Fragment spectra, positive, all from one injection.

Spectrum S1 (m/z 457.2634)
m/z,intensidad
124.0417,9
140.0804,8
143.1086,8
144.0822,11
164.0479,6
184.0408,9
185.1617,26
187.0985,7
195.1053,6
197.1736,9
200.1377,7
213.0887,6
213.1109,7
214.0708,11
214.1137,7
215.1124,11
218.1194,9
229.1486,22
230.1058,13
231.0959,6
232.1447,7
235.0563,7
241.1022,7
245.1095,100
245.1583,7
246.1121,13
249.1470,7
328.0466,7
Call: Likely formula C21H36N4O7 ([M+H]+, ion C21H37N4O7+). This scan alone may not settle the call. Observed at 132 s.
Chance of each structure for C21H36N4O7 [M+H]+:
- 0.05 CCC(C)C(NC(=O)C(N)C(C)C)C(=O)N1CCCC1C(=O)NC(CCC(=O)O)C(=O)O (in silico)
- 0.03 CCC(C)C(N)C(=O)NC(C(=O)N1CCCC1C(=O)NC(CCC(=O)O)C(=O)O)C(C)C (in silico)
- 0.03 CC(C)CC(N)C(=O)NC(C(=O)N1CCCC1C(=O)NC(CCC(=O)O)C(=O)O)C(C)C (in silico)
- 0.89 other
Peak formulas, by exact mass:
- 140.0804 = C6H10N3O+
- 185.1617 = C10H21N2O+
- 195.1053 = C5H15N4O4+
- 197.1736 = C10H21N4+
- 200.1377 = C9H18N3O2+
- 213.0887 = C14H13O2+
- 215.1124 = C8H15N4O3+
- 231.0959 = C9H15N2O5+
- 232.1447 = C13H18N3O+
- 245.1583 = C10H21N4O3+
- 249.1470 = C15H21O3+

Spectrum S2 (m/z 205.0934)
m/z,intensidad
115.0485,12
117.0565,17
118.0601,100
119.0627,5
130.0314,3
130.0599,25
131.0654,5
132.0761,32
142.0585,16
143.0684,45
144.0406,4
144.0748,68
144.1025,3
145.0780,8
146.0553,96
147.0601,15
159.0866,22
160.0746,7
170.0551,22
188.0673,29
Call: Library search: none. No confident formula. Mass differences fit H2O + NH3 to 170.0551, CH2O2 to 159.0866, C2H5NO2 to 130.0599. Observed at 45 s.

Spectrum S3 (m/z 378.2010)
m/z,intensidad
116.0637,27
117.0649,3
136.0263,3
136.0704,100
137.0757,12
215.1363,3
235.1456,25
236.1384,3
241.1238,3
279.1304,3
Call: Likely Tyr-Val-Pro, CC(C)C(NC(=O)C(N)Cc1ccc(O)cc1)C(=O)N1CCCC1C(=O)O or a close isomer (C19H27N3O5, [M+H]+). Class: Carboxylic acids and derivatives. This scan alone may not settle the call. Observed at 127 s.
Chance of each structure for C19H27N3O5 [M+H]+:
- 0.74 Tyr-Val-Pro, CC(C)C(NC(=O)C(N)Cc1ccc(O)cc1)C(=O)N1CCCC1C(=O)O
- 0.26 other
Peak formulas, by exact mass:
- 136.0704 = C3H10N3O3+
- 235.1456 = C18H19+ loss of CH9N3O5

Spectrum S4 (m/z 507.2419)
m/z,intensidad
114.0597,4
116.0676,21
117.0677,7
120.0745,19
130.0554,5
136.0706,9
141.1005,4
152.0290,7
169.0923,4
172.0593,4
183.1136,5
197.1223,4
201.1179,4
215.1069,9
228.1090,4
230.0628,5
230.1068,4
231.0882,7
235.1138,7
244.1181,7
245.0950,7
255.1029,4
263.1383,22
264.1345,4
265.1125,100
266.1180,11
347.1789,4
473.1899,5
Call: Tentative composition C22H36N4NaO8+. This ion alone may not settle the call. Observed at 150 s.
Peak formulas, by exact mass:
- 120.0745 = C3H10N3O2+
- 141.1005 = C7H13N2O+

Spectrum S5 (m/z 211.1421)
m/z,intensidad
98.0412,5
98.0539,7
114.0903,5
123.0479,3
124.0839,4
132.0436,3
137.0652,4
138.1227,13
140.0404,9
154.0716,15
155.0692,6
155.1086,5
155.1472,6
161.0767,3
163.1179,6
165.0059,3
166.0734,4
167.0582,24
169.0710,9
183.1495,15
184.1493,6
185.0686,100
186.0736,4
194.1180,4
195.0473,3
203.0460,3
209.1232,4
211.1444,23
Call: Tentative composition C11H19N2O2+. Much of the strong signal is not assigned to this ion. Observed at 163 s.

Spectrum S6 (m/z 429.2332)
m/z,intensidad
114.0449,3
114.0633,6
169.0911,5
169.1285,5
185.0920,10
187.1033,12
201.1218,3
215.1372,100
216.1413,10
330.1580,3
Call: Tentative composition C19H33N4O7+. Observed at 68 s.
Peak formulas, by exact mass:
- 114.0633 = C4H8N3O+
- 185.0920 = C8H13N2O3+
- 215.1372 = C10H19N2O3+

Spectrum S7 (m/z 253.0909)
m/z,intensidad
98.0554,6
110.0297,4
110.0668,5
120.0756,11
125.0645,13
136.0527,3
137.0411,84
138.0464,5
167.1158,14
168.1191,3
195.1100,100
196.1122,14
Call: Composition C10H13N4O4+; not identified further. Much of the strong signal is not assigned to this ion. Observed at 27 s.

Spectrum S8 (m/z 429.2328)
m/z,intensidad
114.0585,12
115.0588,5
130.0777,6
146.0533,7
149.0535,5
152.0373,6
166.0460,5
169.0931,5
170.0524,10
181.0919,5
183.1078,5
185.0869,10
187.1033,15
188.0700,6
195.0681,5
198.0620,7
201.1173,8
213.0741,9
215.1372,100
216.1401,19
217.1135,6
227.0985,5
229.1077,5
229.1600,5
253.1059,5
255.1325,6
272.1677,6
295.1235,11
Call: Likely formula C19H32N4O7 ([M+H]+, ion C19H33N4O7+). This scan alone may not settle the call. Observed at 60 s.
Chance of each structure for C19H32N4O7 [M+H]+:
- 0.10 CC(C)C(N)C(=O)NC(CC(=O)O)C(=O)N1CCCC1C(=O)NC(C(=O)O)C(C)C (in silico)
- 0.90 other
Peak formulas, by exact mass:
- 146.0533 = C4H8N3O3+
- 149.0535 = C4H9N2O4+
- 181.0919 = C4H13N4O4+
- 183.1078 = C4H15N4O4+
- 188.0700 = C11H10NO2+
- 215.1372 = C10H19N2O3+
- 229.1077 = C12H13N4O+
- 253.1059 = C13H17O5+ loss of C6H16N4O2

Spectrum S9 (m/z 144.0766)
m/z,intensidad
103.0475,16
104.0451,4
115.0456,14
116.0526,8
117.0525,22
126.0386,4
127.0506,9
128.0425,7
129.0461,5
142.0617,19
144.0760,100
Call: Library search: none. No confident formula. Fragments with one fitting formula: 117.0525 C5H9O3+. Observed at 102 s.

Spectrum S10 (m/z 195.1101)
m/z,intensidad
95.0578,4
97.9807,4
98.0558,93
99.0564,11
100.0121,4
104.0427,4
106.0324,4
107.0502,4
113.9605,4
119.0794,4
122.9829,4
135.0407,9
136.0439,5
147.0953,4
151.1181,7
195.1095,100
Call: Tentative composition C10H15N2O2+. This scan alone may not settle the call. Observed at 58 s.

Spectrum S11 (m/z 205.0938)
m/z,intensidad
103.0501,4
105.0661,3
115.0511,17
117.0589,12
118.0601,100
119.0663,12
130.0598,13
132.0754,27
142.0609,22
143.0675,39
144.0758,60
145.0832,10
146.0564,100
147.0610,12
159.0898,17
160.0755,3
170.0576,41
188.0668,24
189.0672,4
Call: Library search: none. Formula candidates: C9H14N2NaO2+ (78% of fragment height). Mass differences fit NH3 to 188.0668, C2H5NO2 to 130.0598. Observed at 47 s.

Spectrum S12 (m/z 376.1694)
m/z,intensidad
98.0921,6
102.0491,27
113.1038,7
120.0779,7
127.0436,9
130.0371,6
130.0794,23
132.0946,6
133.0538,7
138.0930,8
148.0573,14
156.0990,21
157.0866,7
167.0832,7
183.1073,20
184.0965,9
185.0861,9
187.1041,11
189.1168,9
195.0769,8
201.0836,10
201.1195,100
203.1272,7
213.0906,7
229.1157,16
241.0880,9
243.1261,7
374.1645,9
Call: Tentative composition C15H26N3O8+. Observed at 38 s.
Chance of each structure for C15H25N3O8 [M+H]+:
- 0.23 Val-Glu-Glu, CC(C)C(N)C(=O)NC(CCC(=O)O)C(=O)NC(CCC(=O)O)C(=O)O
- 0.13 Glu-Val-Glu, CC(C)C(NC(=O)C(N)CCC(=O)O)C(=O)NC(CCC(=O)O)C(=O)O
- 0.64 other
Peak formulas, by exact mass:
- 120.0779 = C8H10N+
- 130.0371 = C7H4N3+
- 148.0573 = C5H10NO4+
- 156.0990 = C8H14NO2+
- 167.0832 = C13H11+
- 184.0965 = C9H14NO3+ loss of C6H12N2O5
- 187.1041 = C8H15N2O3+ loss of C7H11NO5
- 201.0836 = C8H13N2O4+ loss of C7H13NO4
- 201.1195 = C9H17N2O3+ loss of C6H9NO5
- 203.1272 = C10H19O4+ loss of C5H7N3O4
- 213.0906 = C14H13O2+ loss of CH13N3O6
- 229.1157 = C10H17N2O4+ loss of C5H9NO4
- 241.0880 = C8H17O8+ loss of C7H9N3

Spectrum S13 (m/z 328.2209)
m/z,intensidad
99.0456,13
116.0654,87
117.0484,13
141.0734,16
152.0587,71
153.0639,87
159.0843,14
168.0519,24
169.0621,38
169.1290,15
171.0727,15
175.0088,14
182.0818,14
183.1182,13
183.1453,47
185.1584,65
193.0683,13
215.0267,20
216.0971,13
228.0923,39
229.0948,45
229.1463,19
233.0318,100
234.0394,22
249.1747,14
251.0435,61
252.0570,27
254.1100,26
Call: Tentative composition C16H30N3O4+. This scan alone may not settle the call. Observed at 150 s.

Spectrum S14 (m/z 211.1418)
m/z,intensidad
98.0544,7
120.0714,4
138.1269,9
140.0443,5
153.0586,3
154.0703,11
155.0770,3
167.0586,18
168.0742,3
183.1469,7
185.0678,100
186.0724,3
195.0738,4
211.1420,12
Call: Tentative composition C11H19N2O2+. Much of the strong signal is not assigned to this ion. Observed at 162 s.

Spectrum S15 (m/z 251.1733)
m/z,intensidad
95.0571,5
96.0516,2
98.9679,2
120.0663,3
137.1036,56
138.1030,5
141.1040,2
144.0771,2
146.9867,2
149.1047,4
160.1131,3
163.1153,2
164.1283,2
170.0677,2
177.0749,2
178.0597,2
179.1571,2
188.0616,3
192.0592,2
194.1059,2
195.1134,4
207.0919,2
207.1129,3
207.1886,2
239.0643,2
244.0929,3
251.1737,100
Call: Tentative composition C14H23N2O2+. This scan alone may not settle the call. Observed at 170 s.

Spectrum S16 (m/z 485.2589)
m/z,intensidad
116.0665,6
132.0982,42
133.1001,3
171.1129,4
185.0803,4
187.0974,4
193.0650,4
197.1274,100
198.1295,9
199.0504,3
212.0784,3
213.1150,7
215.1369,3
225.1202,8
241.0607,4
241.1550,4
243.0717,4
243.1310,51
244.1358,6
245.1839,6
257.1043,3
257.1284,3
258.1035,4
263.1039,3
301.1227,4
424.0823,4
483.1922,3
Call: Composition C22H37N4O8+; not identified further. This scan alone may not settle the call. Observed at 152 s.
Peak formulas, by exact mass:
- 171.1129 = C8H15N2O2+
- 197.1274 = C10H17N2O2+
- 213.1150 = C5H17N4O5+
- 225.1202 = C11H17N2O3+
- 243.1310 = C11H19N2O4+
- 245.1839 = C12H25N2O3+

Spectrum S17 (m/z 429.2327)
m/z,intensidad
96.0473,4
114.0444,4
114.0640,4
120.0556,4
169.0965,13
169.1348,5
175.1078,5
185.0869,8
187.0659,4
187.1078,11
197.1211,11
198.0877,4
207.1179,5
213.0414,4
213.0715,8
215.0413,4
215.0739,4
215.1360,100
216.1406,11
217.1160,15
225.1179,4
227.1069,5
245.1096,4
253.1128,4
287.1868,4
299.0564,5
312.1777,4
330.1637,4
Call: Likely formula C19H32N4O7 ([M+H]+, ion C19H33N4O7+). This scan alone may not settle the call. Observed at 127 s.
Chance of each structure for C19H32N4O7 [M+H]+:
- 0.12 CC(C)C(N)C(=O)NC(CC(=O)O)C(=O)N1CCCC1C(=O)NC(C(=O)O)C(C)C (in silico)
- 0.88 other
Peak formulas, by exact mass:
- 169.0965 = C8H13N2O2+
- 197.1211 = C5H17N4O4+
- 215.1360 = C10H19N2O3+
- 217.1160 = C9H17N2O4+
- 225.1179 = C6H17N4O5+
- 227.1069 = C15H15O2+
- 245.1096 = C10H17N2O5+ loss of C9H16N2O2
- 287.1868 = C16H23N4O+ loss of C3H10O6
- 330.1637 = C14H24N3O6+ loss of C5H9NO

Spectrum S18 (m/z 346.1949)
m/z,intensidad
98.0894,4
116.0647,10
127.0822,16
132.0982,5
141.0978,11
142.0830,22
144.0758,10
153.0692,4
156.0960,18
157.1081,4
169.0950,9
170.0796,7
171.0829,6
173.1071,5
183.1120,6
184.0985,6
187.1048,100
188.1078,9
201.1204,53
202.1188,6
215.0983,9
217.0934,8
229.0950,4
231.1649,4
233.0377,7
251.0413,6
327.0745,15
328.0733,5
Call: Likely formula C15H27N3O6 ([M+H]+, ion C15H28N3O6+). This scan alone may not settle the call. Observed at 145 s.
Peak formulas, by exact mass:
- 142.0830 = C7H12NO2+
- 144.0758 = C5H10N3O2+
- 153.0692 = C12H9+ loss of C3H19N3O6
- 169.0950 = C8H13N2O2+ loss of C7H15NO4
- 170.0796 = C8H12NO3+ loss of C7H16N2O3
- 173.1071 = C11H13N2+ loss of C4H15NO6
- 183.1120 = C9H15N2O2+ loss of C6H13NO4
- 187.1048 = C8H15N2O3+ loss of C7H13NO3
- 201.1204 = C9H17N2O3+ loss of C6H11NO3
- 215.0983 = C9H15N2O4+ loss of C6H13NO2
- 217.0934 = C12H13N2O2+ loss of C3H15NO4

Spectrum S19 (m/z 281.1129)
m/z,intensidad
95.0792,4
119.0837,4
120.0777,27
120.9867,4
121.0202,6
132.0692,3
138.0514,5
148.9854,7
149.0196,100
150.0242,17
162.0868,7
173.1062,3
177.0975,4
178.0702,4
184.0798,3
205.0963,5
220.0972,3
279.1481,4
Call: Tentatively Asp-Phe, NC(CC(=O)O)C(=O)NC(Cc1ccccc1)C(=O)O or a related isomer (C13H16N2O5, [M+H]+). This scan alone may not settle the call. Observed at 65 s.
Chance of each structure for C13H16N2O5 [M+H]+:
- 0.50 Asp-Phe, NC(CC(=O)O)C(=O)NC(Cc1ccccc1)C(=O)O
- 0.14 H-phe-asp-oh, NC(Cc1ccccc1)C(=O)NC(CC(=O)O)C(=O)O
- 0.04 beta-aspartyl-phenylalanine, NC(CC(=O)NC(Cc1ccccc1)C(=O)O)C(=O)O
- 0.32 other
Peak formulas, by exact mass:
- 119.0837 = C9H11+ loss of C4H6N2O5
- 149.0196 = C3H5N2O5+ loss of C10H12
- 205.0963 = C11H13N2O2+ loss of C2H4O3

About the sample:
Source given for the study: animalia
Instrument: maXis
Preparation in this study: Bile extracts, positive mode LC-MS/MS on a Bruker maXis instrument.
Material: bile
Method: positive mode LC-MS/MS, maXis
Study: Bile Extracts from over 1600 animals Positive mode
